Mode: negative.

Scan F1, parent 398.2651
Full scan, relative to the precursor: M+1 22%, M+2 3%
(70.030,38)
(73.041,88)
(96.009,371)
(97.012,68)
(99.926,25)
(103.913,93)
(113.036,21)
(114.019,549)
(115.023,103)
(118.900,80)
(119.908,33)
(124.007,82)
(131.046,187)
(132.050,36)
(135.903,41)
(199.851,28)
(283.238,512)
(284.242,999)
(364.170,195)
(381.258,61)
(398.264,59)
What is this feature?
Ion formula C20H36N3O5-; adduct and structure open. (p = 0.99). Eluted at 5.4 min. Collision energy 30.
Assigned peaks: 73.041 = C2H5N2O-; 96.009 = C4H2NO2-; 114.019 = C4H4NO3-; 131.046 = C4H7N2O3-; 283.238 = C16H31N2O2-; 398.264 = C20H36N3O5- precursor

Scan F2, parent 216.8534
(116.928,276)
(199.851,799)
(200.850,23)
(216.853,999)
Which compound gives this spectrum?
Reads as inorganic or metal-containing ion. (p = 0.80). Eluted at 5.4 min. Collision energy 30.

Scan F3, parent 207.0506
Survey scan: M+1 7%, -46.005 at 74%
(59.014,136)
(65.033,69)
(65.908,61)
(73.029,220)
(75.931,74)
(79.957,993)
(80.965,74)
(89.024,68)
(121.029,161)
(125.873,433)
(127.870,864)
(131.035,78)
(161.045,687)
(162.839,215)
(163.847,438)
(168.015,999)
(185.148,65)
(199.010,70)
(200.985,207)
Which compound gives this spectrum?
Ion formula C7H11O7-; adduct and structure open. Much of the strong signal is not assigned to this ion. Eluted at 5.4 min. Collision energy 30.

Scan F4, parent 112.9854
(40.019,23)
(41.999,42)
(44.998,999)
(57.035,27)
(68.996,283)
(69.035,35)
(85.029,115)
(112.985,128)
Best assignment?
Ion formula C2F3O2-; adduct and structure open. Much of the strong signal is not assigned to this ion. Eluted at 5.4 min. Collision energy 30.

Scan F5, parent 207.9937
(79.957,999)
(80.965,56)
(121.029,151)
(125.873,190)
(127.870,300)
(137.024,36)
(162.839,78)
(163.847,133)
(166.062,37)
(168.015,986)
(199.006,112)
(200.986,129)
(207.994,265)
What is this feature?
Reads as inorganic or metal-containing ion. This scan alone may not settle the call. (p = 0.78). Eluted at 5.4 min. Collision energy 30.

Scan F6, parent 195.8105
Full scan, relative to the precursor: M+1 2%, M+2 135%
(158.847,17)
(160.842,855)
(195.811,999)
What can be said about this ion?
Reads as inorganic or metal-containing ion. This scan alone may not settle the call. (p = 0.61). Eluted at 5.4 min. Collision energy 30.

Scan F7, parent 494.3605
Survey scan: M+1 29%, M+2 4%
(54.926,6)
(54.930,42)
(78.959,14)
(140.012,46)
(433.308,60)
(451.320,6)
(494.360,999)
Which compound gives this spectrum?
Probably LPE O-20:0, C25H54NO6P, as [M-H]-. (p = 0.74). Eluted at 5.4 min. Collision energy 30.
Assigned peaks: 78.959 = O3P-; 140.012 = C2H7NO4P-; 433.308 = C23H46O5P-; 494.360 = C25H53NO6P- precursor

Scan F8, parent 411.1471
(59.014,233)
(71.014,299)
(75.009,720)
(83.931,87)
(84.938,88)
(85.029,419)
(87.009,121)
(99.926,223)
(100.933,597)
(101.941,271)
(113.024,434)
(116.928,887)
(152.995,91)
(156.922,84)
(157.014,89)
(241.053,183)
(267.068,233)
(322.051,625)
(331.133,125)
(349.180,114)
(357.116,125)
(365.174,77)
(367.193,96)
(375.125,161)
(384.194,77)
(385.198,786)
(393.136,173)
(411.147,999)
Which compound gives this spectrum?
Unknown. The spectrum may be mixed. Eluted at 5.4 min. Collision energy 30.

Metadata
Organism or sample type: Mus musculus
MS platform: Thermo Orbitrap Exploris 120
This injection: strain: C57BL/6J; material: ileal contents; extract: 80% methanol-water; dose: 12 mg/kg; time: 8 weeks; treatment: sodium fluoride (gavage)
Title: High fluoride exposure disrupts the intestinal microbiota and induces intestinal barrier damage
